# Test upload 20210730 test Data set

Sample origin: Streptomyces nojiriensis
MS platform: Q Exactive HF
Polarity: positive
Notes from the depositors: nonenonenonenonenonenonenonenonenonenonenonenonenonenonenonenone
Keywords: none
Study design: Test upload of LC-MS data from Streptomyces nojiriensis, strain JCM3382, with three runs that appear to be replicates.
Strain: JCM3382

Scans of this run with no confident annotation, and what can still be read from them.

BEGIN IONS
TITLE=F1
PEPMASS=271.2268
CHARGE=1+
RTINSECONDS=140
90.9772 100
208.9547 72
95.0860 48 C7H11+
81.0705 35 C6H9+
109.1014 30 C8H13+
83.0861 29 C6H11+
226.9652 28
97.1017 27 C7H13+
69.0707 24 C5H9+
211.1446 21
123.1173 20 C9H15+
57.0707 20 C4H9+
67.0549 16 C5H7+
135.1171 16 C10H15+
84.9602 15
121.1015 15 C9H13+
124.9528 13
135.0027 13
END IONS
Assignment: Ion formula probably C16H31O3+.

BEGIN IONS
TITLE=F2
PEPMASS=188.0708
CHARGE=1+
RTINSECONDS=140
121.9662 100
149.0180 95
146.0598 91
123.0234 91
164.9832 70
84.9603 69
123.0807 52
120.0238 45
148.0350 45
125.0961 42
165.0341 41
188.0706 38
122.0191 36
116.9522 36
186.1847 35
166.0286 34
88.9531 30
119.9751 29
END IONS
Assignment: Ion formula probably C11H10NO2+. Much of the strong signal is not assigned to this ion.

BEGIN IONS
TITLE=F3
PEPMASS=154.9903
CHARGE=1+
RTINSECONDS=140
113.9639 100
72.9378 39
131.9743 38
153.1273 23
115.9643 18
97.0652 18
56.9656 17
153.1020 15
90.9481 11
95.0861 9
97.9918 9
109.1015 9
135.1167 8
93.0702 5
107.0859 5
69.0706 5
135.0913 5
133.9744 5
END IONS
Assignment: Reads as iron adduct ion (FeC4H7N2O+).

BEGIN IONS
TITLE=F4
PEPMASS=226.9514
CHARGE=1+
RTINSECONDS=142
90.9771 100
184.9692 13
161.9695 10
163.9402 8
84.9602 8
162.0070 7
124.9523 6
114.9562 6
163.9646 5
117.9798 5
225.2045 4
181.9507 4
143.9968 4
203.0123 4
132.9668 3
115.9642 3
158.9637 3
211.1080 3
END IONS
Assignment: Reads as inorganic or metal-containing ion.

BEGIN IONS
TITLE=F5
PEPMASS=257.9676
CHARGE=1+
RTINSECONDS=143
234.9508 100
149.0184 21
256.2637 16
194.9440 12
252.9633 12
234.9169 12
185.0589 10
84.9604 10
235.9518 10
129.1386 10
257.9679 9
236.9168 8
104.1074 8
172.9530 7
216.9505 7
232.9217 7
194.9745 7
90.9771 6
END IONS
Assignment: No confident formula. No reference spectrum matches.

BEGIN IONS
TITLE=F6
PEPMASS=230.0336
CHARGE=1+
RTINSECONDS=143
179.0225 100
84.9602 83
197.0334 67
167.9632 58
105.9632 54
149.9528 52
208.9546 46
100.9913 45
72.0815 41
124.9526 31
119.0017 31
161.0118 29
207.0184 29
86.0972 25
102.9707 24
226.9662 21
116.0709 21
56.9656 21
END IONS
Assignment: Neutral losses: C5H7NO3 to 100.9913. No confident formula. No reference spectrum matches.

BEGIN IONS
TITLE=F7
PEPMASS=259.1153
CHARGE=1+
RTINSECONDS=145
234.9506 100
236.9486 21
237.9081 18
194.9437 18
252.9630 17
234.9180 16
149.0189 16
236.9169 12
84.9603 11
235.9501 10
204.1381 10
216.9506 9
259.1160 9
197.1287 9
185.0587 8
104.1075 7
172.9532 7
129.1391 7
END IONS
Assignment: Small ions: 104.1075 C5H14NO+. No confident formula. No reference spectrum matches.

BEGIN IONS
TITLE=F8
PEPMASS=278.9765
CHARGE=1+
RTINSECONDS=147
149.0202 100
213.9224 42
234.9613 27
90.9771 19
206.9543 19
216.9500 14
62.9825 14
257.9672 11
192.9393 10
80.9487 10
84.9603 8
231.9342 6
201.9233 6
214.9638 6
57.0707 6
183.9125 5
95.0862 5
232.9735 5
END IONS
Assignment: Reads as inorganic or metal-containing ion.

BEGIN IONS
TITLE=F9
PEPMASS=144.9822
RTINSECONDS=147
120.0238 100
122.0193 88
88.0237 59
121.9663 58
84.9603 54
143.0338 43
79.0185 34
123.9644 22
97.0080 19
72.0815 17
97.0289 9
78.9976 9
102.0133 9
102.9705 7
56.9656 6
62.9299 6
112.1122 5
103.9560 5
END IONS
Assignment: Neutral losses: C2H4O2 to 84.9603. No confident formula. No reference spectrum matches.

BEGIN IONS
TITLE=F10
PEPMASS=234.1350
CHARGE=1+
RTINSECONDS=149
150.0774 100 C6H8N5+ (loss of C5H8O)
194.0788 52
234.1345 15 C11H16N5O+ (precursor)
107.9601 14
151.9496 13
216.1236 11
169.9600 9
153.9487 9
212.9646 8
109.9590 8
165.0343 7
120.0811 7 C8H10N+
170.9592 7
153.0011 6
171.9591 5
179.1066 5
132.9028 5
123.0235 5
END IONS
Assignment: Ion formula probably C11H16N5O+. This spectrum alone may not be enough to confirm it.
Chance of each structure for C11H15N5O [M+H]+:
2-methyl-4-[(9-methylpurin-6-yl)amino]but-2-en-1-ol, CC(=CCNc1ncnc2c1ncn2C)CO: 0.23
2-methyl-4-[(7-methylpurin-6-yl)amino]but-2-en-1-ol, CC(=CCNc1ncnc2ncn(C)c12)CO: 0.03
CC(=CCNc1ncn(C)c2ncnc1-2)CO (in silico): 0.03
other: 0.71

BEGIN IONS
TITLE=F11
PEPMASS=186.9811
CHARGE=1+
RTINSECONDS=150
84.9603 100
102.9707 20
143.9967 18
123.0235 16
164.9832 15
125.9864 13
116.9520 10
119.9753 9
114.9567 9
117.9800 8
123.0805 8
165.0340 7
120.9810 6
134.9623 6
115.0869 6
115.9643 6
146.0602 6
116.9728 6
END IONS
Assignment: Reads as inorganic or metal-containing ion.

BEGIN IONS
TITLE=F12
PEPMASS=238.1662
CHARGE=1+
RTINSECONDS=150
179.1179 100 C10H15N2O+ (loss of CH5N3)
238.1661 55 C11H20N5O+ (precursor)
89.0602 19
60.0565 17
221.1392 17
174.9848 16
90.9772 15
180.1214 11
198.0008 9
213.9225 7
216.0111 7
193.1451 6 C10H17N4+ (loss of CH3NO)
172.9772 5
133.0858 5
222.1434 4
217.0032 3
95.0859 3
109.1012 3
END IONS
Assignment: Ion formula probably C11H20N5O+. This spectrum alone may not be enough to confirm it.
Chance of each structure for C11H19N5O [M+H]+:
Argvalin, CC(C)c1ncc(CCCN=C(N)N)[nH]c1=O: 0.39
other: 0.61

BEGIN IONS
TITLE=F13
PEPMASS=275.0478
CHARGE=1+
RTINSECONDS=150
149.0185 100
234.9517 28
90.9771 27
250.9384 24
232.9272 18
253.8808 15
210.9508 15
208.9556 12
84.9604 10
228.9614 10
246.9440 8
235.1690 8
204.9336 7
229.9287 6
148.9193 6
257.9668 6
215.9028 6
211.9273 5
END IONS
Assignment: Reads as inorganic or metal-containing ion.

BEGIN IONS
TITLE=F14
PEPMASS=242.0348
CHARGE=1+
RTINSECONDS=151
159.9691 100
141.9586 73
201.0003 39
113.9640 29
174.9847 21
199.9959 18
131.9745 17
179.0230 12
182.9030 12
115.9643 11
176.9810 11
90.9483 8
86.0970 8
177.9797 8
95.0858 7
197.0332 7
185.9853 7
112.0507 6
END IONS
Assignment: Reads as inorganic or metal-containing ion.

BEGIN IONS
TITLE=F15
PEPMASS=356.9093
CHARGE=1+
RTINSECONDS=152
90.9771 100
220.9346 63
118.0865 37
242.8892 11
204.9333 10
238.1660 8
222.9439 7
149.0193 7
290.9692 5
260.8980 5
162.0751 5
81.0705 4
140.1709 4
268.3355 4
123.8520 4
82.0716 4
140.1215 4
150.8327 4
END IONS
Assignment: Reads as inorganic or metal-containing ion.

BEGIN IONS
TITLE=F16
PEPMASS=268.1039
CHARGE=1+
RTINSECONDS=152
136.0618 100 C5H6N5+
152.0573 30 C5H6N5O+
149.0185 23
265.1270 18
90.9772 15
236.1016 14
250.1648 13
95.0859 13 C7H11+
222.0855 13
81.0705 12 C6H9+
109.1015 9
69.0707 9 C5H9+
121.1015 9
57.0707 8 C4H9+
191.1178 8
80.9484 8
140.9245 7
132.9878 7
END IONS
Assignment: Ion formula probably C10H14N5O4+. This spectrum alone may not be enough to confirm it.
Chance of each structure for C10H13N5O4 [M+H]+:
Adenosine, Nc1ncnc2c1ncn2C1OC(CO)C(O)C1O: 0.49
other: 0.51

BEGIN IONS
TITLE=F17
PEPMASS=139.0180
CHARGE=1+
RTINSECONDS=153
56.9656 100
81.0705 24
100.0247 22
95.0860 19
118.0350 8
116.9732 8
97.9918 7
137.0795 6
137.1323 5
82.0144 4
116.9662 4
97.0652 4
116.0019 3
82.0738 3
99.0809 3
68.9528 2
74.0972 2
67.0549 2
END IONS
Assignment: No confident formula. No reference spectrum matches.

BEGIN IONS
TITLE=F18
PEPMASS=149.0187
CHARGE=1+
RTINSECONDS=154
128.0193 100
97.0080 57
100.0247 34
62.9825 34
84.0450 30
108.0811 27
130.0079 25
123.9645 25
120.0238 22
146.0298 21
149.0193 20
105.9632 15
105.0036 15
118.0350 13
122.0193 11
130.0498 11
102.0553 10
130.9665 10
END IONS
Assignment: No confident formula. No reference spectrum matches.

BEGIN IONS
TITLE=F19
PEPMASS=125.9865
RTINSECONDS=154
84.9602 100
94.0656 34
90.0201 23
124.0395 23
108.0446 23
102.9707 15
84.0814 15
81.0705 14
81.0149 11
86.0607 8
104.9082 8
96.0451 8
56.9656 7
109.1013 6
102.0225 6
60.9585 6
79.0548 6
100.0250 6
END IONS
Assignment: No confident formula. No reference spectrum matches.

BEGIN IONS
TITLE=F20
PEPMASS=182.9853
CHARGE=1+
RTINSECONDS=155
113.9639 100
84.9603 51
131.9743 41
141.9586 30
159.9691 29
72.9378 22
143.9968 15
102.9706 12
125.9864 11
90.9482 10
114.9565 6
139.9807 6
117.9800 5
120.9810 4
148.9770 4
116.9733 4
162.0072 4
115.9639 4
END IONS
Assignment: Reads as inorganic or metal-containing ion.

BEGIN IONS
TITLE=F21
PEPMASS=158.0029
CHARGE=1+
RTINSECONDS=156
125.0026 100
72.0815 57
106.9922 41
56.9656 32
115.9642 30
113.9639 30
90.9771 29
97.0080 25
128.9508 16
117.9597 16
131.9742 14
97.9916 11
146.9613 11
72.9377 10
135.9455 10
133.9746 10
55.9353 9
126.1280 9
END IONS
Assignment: No confident formula. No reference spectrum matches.

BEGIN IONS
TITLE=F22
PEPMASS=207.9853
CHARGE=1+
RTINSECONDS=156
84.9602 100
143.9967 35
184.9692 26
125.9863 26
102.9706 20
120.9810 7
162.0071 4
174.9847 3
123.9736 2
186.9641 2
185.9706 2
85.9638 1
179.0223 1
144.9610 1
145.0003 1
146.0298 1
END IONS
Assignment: Reads as inorganic or metal-containing ion.

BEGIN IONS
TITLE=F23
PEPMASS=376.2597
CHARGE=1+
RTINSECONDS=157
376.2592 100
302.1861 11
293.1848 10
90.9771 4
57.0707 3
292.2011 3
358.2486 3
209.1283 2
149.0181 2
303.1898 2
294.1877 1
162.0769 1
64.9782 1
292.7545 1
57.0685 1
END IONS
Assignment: Ion formula probably C21H34N3O3+. This spectrum alone may not be enough to confirm it.

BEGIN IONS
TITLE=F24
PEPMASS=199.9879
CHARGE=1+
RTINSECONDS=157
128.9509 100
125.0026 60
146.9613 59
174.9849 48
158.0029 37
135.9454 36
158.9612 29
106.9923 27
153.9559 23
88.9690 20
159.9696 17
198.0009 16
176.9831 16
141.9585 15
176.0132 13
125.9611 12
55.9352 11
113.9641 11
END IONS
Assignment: Reads as iron adduct ion (FeC5H8N2O3+).

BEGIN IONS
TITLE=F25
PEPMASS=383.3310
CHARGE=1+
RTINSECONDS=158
383.3306 100 C27H43O+ (precursor)
81.0706 14 C6H9+
90.9772 7
268.9259 5
95.0859 5 C7H11+
157.1012 4 C12H13+
135.1174 3 C10H15+
149.0189 3
109.1017 3 C8H13+
123.1170 3 C9H15+
365.3207 3 C27H41+ (loss of H2O)
286.9346 2
247.2409 2
159.1170 2 C12H15+
335.8645 2
163.1480 2 C12H19+
191.1786 2
64.9781 2
END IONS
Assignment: Likely formula C27H42O ([M+H]+, ion C27H43O+). Likely class: Steroids and steroid derivatives.
Chance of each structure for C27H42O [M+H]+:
CC(C)CCCC(C)C1CCC2C3C(C=O)=C4C=CCCC4(C)C3CCC12C: 0.04
3,5-cholestadien-7-one, CC(C)CCCC(C)C1CCC2C3C(=O)C=C4C=CCCC4(C)C3CCC12C: 0.04
CC(C)CCCC(C)C1CCC2C3C=CC4CC(=O)C=CC4(C)C3CCC12C: 0.04
C=C1C=C2CC(C)CCC2(C)C2CCC3(C)C(C(C)CCC(C)=O)CCC3C12: 0.03
other: 0.85
